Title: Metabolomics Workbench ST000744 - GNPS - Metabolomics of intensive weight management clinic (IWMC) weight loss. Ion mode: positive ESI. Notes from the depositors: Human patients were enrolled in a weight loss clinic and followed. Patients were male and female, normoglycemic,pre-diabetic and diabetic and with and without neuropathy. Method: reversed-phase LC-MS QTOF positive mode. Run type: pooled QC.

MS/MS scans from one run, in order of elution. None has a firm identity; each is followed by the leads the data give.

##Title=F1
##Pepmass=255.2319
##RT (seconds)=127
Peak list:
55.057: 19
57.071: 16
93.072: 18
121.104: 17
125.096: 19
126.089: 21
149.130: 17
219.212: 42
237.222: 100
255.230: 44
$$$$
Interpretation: C16H31O2+; most likely C16H30O2 as [M+H]+. No structure assigned.

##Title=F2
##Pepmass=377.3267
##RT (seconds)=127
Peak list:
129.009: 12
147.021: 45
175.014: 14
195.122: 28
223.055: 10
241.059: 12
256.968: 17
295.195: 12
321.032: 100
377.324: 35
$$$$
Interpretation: Best ion formula, uncertain: C21H45O5+.

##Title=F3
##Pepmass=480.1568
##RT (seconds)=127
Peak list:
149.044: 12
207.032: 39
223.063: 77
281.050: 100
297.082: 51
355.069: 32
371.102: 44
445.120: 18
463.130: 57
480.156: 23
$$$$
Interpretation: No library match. No confident formula. Losses from the precursor: NH3 to 463.130, H2O + NH3 to 445.120.

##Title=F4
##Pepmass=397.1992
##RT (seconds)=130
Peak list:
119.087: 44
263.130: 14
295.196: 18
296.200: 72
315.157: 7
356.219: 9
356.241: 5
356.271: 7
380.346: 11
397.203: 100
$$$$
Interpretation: Best ion formula, uncertain: C24H29O5+. This scan alone may not settle the call.

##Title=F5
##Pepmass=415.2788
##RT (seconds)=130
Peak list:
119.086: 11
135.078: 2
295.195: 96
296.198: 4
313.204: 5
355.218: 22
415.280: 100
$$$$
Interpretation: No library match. Ranked ion formulas (unconfirmed): C21H39N2O6+ (63% of fragment height). Low-mass fragments fit 119.086 C9H11+.

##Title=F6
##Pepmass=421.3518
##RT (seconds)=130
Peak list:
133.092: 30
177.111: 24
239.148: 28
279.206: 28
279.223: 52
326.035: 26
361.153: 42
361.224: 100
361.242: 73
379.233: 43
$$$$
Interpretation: The ion is C23H49O6+. This scan alone may not settle the call.

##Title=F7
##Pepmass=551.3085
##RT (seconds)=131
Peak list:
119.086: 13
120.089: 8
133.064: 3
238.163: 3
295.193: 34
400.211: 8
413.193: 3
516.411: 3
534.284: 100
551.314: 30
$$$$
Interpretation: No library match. Ranked ion formulas (unconfirmed): C27H43N4O8+ (76% of fragment height); C33H41F2N2O3+ (81% of fragment height). Losses from the precursor: NH3 to 534.284. Low-mass fragments fit 119.086 C9H11+.

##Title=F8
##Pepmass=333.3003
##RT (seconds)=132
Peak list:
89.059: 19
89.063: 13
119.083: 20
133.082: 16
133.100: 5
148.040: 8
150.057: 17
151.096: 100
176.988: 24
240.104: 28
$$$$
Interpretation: The ion is C19H41O4+. This scan alone may not settle the call.

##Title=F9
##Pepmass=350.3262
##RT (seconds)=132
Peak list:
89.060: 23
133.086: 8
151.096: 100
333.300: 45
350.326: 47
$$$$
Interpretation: [M+NH4]+ of C19H40O4; a weak lead is 2-[2-(2-tridecoxyethoxy)ethoxy]ethanol, CCCCCCCCCCCCCOCCOCCOCCO or something close to it. (p = 0.51).
Structure candidates for C19H40O4 [M+NH4]+, most likely first: 2-[2-(2-tridecoxyethoxy)ethoxy]ethanol, CCCCCCCCCCCCCOCCOCCOCCO: 0.51 | something else: 0.49

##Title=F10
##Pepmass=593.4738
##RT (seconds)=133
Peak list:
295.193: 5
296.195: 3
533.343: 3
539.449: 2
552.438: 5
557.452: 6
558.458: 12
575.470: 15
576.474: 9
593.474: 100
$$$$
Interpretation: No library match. No confident formula. Losses from the precursor: 2 H2O to 557.452.

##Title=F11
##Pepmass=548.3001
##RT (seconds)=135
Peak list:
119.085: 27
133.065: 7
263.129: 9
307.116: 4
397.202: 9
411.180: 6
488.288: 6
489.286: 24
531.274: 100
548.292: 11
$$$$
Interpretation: Best ion formula, uncertain: C33H42NO6+. This scan alone may not settle the call. (p = 0.88)

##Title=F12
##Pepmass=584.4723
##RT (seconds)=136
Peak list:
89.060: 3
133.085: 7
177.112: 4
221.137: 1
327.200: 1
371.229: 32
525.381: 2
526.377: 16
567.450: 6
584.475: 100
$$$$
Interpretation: [M+NH4]+ of C30H62O9; a weak lead is CCCCCCCCCCCCCCOCCOCCOCCOCCOCCOCCOCCOCCO or something close to it. (p = 0.51).
Structure candidates for C30H62O9 [M+NH4]+, most likely first: CCCCCCCCCCCCCCOCCOCCOCCOCCOCCOCCOCCOCCO: 0.39 | CCCCCCCCCCCCC(C)OCCOCCOCCOCCOCCOCCOCCOCCO (in silico): 0.05 | something else: 0.56

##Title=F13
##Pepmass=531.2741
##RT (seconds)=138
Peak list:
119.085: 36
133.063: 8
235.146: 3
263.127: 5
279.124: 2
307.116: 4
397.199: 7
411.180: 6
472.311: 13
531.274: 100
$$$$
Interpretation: Best ion formula, uncertain: C33H39O6+. This ion alone may not settle the call. (p = 0.58)

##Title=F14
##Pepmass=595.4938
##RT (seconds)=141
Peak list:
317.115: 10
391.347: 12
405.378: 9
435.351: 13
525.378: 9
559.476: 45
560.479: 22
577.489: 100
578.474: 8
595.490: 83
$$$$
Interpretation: Best ion formula, uncertain: C36H67O6+. This scan alone may not settle the call.

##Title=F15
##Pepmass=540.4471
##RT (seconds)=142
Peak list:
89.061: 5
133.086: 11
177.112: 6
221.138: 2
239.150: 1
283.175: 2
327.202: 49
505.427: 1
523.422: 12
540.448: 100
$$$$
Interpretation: C28H62NO8+; most likely C28H58O8 as [M+NH4]+. No structure assigned. (p = 0.87).
Structure candidates for C28H58O8 [M+NH4]+, most likely first: CCCCCCCCCCCCCCOCCOCCOCCOCCOCCOCCOCCO: 0.26 | CCCCCCCCCCCCC(C)OCCOCCOCCOCCOCCOCCOCCO (in silico): 0.06 | something else: 0.68

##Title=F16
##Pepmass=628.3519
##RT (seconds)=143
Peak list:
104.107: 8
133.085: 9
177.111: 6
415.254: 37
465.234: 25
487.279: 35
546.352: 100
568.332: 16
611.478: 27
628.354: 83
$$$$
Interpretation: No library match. No confident formula. Losses from the precursor: C2H4O2 to 568.332. Low-mass fragments fit 104.107 C5H14NO+.

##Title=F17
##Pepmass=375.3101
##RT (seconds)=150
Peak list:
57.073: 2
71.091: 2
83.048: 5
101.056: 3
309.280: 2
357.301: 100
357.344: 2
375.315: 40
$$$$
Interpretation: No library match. Ranked ion formulas (unconfirmed): C21H43O5+ (49% of fragment height). If right, neutral C21H42O5, [M+H]+. Losses from the precursor: H2O to 357.301.

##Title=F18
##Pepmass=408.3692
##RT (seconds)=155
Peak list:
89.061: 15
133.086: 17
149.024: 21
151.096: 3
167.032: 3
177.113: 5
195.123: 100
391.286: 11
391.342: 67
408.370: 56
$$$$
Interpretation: [M+NH4]+ of C22H46O5; a weak lead is 2-[2-[2-(2-tetradecoxyethoxy)ethoxy]ethoxy]ethanol, CCCCCCCCCCCCCCOCCOCCOCCOCCO or something close to it. Likely class: Organooxygen compounds. (p = 0.50).
Structure candidates for C22H46O5 [M+NH4]+, most likely first: 2-[2-[2-(2-tetradecoxyethoxy)ethoxy]ethoxy]ethanol, CCCCCCCCCCCCCCOCCOCCOCCOCCO: 0.50 | something else: 0.50

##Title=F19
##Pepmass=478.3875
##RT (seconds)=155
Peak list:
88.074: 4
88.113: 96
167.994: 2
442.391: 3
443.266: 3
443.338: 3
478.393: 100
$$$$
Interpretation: Best ion formula, uncertain: C29H52NO4+. (p = 0.85)

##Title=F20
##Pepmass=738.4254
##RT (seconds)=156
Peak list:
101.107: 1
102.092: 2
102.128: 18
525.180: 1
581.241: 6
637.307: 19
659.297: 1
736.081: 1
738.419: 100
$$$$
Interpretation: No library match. Ranked ion formulas (unconfirmed): C35H64NO15+ (85% of fragment height). Low-mass fragments fit 102.128 C6H16N+, 102.092 C5H12NO+.

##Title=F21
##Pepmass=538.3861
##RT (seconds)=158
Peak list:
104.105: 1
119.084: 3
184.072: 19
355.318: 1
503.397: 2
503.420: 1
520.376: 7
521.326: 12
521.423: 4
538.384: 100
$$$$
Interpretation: Tentatively the lipid LPC 19:0 (C27H56NO7P, [M+H]+). (p = 0.58)

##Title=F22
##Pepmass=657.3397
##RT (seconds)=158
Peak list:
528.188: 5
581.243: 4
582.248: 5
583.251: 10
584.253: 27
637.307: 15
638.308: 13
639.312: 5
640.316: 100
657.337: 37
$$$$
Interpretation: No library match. Ranked ion formulas (unconfirmed): C32H53N2O10S+ (52% of fragment height); C35H49N2O10+ (60% of fragment height). Losses from the precursor: NH3 to 640.316.

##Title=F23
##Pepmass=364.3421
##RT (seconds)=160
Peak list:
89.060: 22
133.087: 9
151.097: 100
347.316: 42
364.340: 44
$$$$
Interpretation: Likely 2-[2-(2-tetradecoxyethoxy)ethoxy]ethanol, CCCCCCCCCCCCCCOCCOCCOCCO or a close isomer (C20H42O4, [M+NH4]+). (p = 0.72).
Structure candidates for C20H42O4 [M+NH4]+, most likely first: 2-[2-(2-tetradecoxyethoxy)ethoxy]ethanol, CCCCCCCCCCCCCCOCCOCCOCCO: 0.72 | something else: 0.28

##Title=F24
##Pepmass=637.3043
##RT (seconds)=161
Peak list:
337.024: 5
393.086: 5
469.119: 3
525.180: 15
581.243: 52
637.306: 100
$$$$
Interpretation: Best ion formula, uncertain: C33H51O8P2+. This ion alone may not settle the call. (p = 0.76)

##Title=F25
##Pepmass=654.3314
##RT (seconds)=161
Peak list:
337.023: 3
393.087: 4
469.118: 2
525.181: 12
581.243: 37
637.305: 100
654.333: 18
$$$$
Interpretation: [M+NH4]+ of C33H50O8P2; best candidate, uncertain: CC(C)(C)c1ccc(OP2(=O)OCC3(CO2)COP(=O)(Oc2ccc(C(C)(C)C)cc2C(C)(C)C)OC3)c(C(C)(C)C)c1. (p = 0.63).
Structure candidates for C33H50O8P2 [M+NH4]+, most likely first: CC(C)(C)c1ccc(OP2(=O)OCC3(CO2)COP(=O)(Oc2ccc(C(C)(C)C)cc2C(C)(C)C)OC3)c(C(C)(C)C)c1: 0.63 | something else: 0.37

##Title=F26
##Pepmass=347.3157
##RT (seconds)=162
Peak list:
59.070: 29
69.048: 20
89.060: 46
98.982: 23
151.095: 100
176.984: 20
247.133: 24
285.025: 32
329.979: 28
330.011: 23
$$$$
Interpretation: Best ion formula, uncertain: C20H43O4+.

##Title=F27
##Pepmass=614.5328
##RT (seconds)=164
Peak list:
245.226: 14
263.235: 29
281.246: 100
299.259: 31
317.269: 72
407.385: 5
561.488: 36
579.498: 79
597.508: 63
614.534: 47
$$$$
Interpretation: C36H72NO6+; most likely C36H68O6 as [M+NH4]+. No structure assigned. (p = 0.90)

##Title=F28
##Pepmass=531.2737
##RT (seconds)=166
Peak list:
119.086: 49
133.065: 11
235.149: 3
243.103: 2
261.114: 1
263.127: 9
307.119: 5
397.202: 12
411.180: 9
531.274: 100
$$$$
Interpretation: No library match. Ranked ion formulas (unconfirmed): C33H39O6+ (92% of fragment height); C28H44NaO6S+ (100% of fragment height). Low-mass fragments fit 119.086 C9H11+.

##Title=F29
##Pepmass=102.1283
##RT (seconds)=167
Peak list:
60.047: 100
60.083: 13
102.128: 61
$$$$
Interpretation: Best ion formula, uncertain: C6H16N+.

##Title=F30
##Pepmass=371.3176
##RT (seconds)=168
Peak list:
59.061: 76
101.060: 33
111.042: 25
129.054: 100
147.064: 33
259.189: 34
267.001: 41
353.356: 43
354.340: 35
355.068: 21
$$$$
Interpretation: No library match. No confident formula. Low-mass fragments fit 59.061 C2H7N2+.

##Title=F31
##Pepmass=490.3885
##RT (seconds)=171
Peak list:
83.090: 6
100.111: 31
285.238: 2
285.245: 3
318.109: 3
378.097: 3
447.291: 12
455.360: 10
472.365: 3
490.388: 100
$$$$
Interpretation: Best ion formula, uncertain: C30H52NO4+. (p = 0.66)

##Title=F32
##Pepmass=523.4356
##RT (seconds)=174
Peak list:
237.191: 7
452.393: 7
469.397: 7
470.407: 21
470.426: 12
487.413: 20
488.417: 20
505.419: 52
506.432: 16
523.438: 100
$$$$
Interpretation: Best ion formula, uncertain: C32H59O5+. This scan alone may not settle the call.

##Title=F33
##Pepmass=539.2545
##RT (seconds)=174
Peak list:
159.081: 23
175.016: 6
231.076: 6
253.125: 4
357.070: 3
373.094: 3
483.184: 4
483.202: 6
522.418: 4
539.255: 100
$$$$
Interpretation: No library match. No confident formula.

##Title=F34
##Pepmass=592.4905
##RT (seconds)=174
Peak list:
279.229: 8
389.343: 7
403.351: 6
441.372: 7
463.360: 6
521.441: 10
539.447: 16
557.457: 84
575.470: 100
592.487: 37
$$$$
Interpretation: C36H66NO5+; most likely C36H62O5 as [M+NH4]+. No structure assigned. (p = 0.90)
